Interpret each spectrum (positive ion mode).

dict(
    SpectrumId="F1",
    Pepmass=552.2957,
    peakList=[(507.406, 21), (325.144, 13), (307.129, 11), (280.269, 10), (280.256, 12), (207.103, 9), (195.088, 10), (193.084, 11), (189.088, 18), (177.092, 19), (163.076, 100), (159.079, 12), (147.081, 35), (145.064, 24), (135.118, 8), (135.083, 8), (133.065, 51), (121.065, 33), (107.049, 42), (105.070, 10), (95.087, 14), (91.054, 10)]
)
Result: By mass alone: 135.118 C10H15+, 105.070 C8H9+, 91.054 C7H7+. No confident formula. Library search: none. Elutes at 10.0 min.

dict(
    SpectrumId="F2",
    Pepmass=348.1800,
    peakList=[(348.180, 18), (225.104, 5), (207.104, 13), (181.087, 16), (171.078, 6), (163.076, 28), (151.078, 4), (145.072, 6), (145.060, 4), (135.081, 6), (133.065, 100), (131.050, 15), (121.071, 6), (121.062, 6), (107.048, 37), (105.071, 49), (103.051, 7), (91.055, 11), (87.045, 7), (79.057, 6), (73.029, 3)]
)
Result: Likely formula C19H22O5 ([M+NH4]+, ion C19H26NO5+). (p = 0.73). Elutes at 10.0 min.
Peak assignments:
  87.045 = C4H7O2+
  91.055 = C7H7+
  105.071 = C8H9+
  131.050 = C9H7O+
  133.065 = C9H9O+
  135.081 = C9H11O+
  163.076 = C10H11O2+
  181.087 = C10H13O3+
  348.180 = C19H26NO5+ precursor
Structure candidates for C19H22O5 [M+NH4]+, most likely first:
  OCC(O)COc1ccc(Cc2ccc(OCC3CO3)cc2)cc1 (0.18)
  OCC(O)COc1ccccc1Cc1ccccc1OCC1CO1 (0.06)
  OCC(O)COc1ccccc1Cc1ccc(OCC2CO2)cc1 (0.05)
  something else (0.71)

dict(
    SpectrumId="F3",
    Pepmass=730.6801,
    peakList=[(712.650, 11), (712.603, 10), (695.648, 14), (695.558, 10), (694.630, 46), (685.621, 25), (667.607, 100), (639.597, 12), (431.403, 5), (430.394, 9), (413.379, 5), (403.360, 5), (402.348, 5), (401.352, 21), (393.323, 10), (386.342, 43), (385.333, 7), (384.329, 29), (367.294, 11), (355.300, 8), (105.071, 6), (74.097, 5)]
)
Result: Neutral losses: C2H7N to 685.621. By mass alone: 105.071 C8H9+. No confident formula. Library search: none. Elutes at 10.0 min.

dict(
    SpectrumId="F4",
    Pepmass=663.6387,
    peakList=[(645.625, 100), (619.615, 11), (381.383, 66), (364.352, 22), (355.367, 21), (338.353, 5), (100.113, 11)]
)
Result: Likely formula C42H82N2O3 ([M+H]+, ion C42H83N2O3+). Elutes at 10.1 min.

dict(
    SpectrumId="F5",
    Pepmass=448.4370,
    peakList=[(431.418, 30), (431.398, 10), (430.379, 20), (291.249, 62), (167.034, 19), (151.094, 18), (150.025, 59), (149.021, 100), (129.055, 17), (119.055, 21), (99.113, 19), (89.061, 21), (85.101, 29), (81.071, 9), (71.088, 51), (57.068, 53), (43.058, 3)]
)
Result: Tentative composition C26H58NO4+. This scan alone may not settle the call. Some main peaks are unassigned, so the spectrum may be mixed. Elutes at 10.1 min.

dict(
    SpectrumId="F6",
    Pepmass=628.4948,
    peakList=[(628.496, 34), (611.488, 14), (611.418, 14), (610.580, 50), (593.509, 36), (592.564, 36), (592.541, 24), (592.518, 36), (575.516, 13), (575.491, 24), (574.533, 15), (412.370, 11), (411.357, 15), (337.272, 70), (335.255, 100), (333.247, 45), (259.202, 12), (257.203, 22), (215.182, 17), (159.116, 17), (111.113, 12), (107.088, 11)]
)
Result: Ion formula C39H66NO5+; adduct and structure open. Elutes at 10.2 min.

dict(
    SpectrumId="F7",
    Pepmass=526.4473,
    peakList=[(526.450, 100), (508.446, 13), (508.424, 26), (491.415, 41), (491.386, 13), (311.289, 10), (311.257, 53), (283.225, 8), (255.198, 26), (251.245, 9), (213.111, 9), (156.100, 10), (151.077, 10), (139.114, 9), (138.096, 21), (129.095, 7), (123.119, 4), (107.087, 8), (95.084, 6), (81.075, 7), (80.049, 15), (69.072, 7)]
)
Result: Tentative composition C31H60NO5+. Elutes at 10.2 min.

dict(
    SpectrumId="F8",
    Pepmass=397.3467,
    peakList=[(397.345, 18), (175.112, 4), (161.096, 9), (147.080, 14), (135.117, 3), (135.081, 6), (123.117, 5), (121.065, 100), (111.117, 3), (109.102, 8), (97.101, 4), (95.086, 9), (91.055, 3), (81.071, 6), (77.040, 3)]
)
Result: Likely formula C28H44O ([M+H]+, ion C28H45O+). (p = 0.75). Elutes at 10.2 min.
Peak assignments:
  81.071 = C6H9+
  95.086 = C7H11+
  97.101 = C7H13+
  109.102 = C8H13+
  121.065 = C8H9O+
  123.117 = C9H15+
  135.081 = C9H11O+
  147.080 = C10H11O+
  161.096 = C11H13O+
  397.345 = C28H45O+ precursor
Structure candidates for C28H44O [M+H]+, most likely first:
  CC(C)C(C)CCC(C)C1CCC2C3CCC4=CC(=O)C=CC4(C)C3CCC12C (in silico) (0.10)
  CCC(CCC(C)C1CCC2C1CCC1C2CCC2=CC(=O)C=CC21C)C(C)C (0.06)
  something else (0.84)

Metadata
Instrument: TripleTOF 5600
Method: positive mode, TripleTOF 5600
Run type: pooled QC
Title: Nitrogen deposition soil samples
MassIVE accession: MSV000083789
